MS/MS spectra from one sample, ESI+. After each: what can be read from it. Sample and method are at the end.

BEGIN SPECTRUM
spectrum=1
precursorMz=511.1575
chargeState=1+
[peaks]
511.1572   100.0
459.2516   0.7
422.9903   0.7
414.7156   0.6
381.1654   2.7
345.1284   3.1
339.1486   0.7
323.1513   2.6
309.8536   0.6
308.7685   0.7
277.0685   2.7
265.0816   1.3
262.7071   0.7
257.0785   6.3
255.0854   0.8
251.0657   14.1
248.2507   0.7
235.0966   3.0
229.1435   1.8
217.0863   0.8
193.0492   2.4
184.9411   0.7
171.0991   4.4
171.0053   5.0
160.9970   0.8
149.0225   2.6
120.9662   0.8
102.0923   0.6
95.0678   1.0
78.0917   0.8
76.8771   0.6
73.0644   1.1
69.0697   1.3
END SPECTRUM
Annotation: Ion C25H28NaO10+, likely [M+Na]+ of C25H28O10; structure open. Another ion of the same compound would help confirm this. Retention time: 895 s.
Peaks: 69.0697 = C5H9+ | 73.0644 = C4H9O+ | 149.0225 = C8H5O3+ | 171.0991 = C7H16NaO3+ | 193.0492 = C10H9O4+ | 217.0863 = C13H13O3+ | 229.1435 = C12H21O4+ | 235.0966 = C13H15O4+ | 255.0854 = C12H15O6+ | 257.0785 = C13H14NaO4+ | 277.0685 = C12H14NaO6+ | 511.1572 = C25H28NaO10+ (precursor)

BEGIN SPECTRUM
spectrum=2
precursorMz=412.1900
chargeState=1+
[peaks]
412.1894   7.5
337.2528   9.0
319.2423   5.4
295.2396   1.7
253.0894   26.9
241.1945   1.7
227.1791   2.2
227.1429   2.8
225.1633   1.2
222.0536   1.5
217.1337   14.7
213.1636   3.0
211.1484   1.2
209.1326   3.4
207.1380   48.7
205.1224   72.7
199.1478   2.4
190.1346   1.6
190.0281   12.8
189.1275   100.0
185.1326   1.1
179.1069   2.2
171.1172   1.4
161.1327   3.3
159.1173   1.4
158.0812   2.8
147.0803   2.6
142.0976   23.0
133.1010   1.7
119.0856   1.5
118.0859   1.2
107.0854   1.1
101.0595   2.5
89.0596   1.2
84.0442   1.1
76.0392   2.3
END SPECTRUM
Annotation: Ion C19H30N3O5S+, likely [M+H]+ of C19H29N3O5S; structure open. Retention time: 877 s.
Peaks: 142.0976 = C6H12N3O+ | 189.1275 = C13H17O+ | 205.1224 = C13H17O2+ | 207.1380 = C13H19O2+ | 217.1337 = C13H17N2O+ (C6H13NO4S lost) | 253.0894 = C13H17O3S+ (C6H13N3O2 lost) | 412.1894 = C19H30N3O5S+ (precursor)

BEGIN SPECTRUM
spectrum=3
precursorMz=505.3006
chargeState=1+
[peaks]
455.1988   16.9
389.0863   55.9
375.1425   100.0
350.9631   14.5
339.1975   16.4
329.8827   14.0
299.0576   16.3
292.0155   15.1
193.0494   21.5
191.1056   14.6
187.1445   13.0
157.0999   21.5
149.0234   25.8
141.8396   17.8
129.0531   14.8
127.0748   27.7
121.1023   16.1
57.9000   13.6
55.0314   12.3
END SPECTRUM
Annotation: Composition C25H45O10+; not identified further. Another ion of the same compound would help confirm this. Retention time: 869 s.

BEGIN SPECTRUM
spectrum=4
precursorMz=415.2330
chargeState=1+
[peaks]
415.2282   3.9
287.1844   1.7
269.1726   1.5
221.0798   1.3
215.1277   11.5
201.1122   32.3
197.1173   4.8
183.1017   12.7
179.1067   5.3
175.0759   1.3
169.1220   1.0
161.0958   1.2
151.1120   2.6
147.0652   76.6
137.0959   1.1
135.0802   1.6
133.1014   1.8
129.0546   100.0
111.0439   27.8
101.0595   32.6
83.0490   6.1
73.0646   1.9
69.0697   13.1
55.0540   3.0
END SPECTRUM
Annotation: Ion C21H35O8+, likely [M+H]+ of C21H34O8; structure open. Retention time: 868 s.
Peaks: 69.0697 = C5H9+ | 83.0490 = C5H7O+ | 101.0595 = C5H9O2+ | 111.0439 = C6H7O2+ | 129.0546 = C6H9O3+ | 147.0652 = C6H11O4+ | 179.1067 = C11H15O2+ | 183.1017 = C10H15O3+ | 197.1173 = C11H17O3+ | 201.1122 = C10H17O4+ | 215.1277 = C11H19O4+ | 415.2282 = C21H35O8+ (precursor)

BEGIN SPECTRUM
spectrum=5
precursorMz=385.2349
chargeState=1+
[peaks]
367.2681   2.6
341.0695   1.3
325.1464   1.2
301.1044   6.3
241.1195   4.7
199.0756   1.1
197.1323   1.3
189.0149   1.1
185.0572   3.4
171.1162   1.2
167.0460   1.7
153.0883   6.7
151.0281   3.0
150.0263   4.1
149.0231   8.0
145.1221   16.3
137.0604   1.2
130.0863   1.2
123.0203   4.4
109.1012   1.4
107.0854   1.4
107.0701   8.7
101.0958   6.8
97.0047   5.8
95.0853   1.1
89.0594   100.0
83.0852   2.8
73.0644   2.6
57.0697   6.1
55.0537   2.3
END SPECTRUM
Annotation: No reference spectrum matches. Candidate ion formulas, none certain: C17H38O7P+, score 0.50; C22H34NaO4+, score 0.12. The first would be C17H37O7P as [M+H]+. Assuming C17H38O7P+: assigned ions: 241.1195 C9H22O5P+, 145.1221 C8H17O2+, 123.0203 C3H8O3P+, 107.0701 C4H11O3+, 101.0958 C6H13O+, 97.0047 CH6O3P+, 89.0594 C4H9O2+, 57.0697 C4H9+. Retention time: 885 s.

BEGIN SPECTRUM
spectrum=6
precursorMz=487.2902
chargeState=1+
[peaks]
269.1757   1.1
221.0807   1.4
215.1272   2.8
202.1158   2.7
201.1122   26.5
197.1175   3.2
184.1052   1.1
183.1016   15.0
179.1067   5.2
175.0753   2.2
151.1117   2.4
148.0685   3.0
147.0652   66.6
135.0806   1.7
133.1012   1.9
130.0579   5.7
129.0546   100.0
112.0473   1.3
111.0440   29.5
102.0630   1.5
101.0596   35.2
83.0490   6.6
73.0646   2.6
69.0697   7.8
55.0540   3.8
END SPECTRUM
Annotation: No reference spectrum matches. Candidate ion formulas, none certain: C25H43O9+, score 0.81. Assuming C25H43O9+: assigned ions: 201.1122 C10H17O4+, 183.1016 C10H15O3+, 179.1067 C11H15O2+, 147.0652 C6H11O4+, 129.0546 C6H9O3+, 111.0440 C6H7O2+, 101.0596 C5H9O2+, 83.0490 C5H7O+, 69.0697 C5H9+. Retention time: 890 s.

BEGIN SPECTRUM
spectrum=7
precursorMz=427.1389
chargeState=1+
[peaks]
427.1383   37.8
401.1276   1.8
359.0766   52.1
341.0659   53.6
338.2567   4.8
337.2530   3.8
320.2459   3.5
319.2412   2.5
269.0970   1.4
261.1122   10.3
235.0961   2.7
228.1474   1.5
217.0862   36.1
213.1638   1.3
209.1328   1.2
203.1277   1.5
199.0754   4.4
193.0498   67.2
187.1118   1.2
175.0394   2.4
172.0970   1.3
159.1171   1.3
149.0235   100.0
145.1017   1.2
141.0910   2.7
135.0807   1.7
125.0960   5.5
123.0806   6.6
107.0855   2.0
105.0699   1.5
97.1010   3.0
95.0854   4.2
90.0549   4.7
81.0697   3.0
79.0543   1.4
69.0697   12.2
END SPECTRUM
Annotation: Ion C23H23O8+, likely [M+H]+ of C23H22O8; structure open. Retention time: 892 s.
Peaks: 69.0697 = C5H9+ | 95.0854 = C7H11+ | 123.0806 = C8H11O+ | 125.0960 = C8H13O+ | 149.0235 = C8H5O3+ | 193.0498 = C10H9O4+ | 199.0754 = C13H11O2+ | 217.0862 = C13H13O3+ | 261.1122 = C15H17O4+ (C8H6O4 lost) | 341.0659 = C18H13O7+ (C5H10O lost) | 359.0766 = C18H15O8+ (C5H8 lost) | 427.1383 = C23H23O8+ (precursor)

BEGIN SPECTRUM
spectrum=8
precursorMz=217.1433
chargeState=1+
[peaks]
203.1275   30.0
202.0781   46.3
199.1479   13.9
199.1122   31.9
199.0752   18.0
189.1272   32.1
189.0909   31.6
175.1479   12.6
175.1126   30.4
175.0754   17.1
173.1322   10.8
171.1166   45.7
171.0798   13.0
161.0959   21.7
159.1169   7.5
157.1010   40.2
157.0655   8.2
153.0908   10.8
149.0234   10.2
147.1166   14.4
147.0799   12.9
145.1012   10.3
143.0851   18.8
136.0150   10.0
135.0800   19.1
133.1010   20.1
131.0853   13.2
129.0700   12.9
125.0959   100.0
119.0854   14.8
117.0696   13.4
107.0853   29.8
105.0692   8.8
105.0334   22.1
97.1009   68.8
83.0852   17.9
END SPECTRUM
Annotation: Ion C11H21O4+, likely [M+H]+ of C11H20O4; structure open. Retention time: 886 s.

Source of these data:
Source given for the study: environmental samples
Acquired on: Q Exactive
Preparation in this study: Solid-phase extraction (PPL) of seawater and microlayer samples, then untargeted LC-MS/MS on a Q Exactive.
Material: total organic matter
Setting: seaspray mesocosm
Extract: solid-phase extraction (PPL)
Title: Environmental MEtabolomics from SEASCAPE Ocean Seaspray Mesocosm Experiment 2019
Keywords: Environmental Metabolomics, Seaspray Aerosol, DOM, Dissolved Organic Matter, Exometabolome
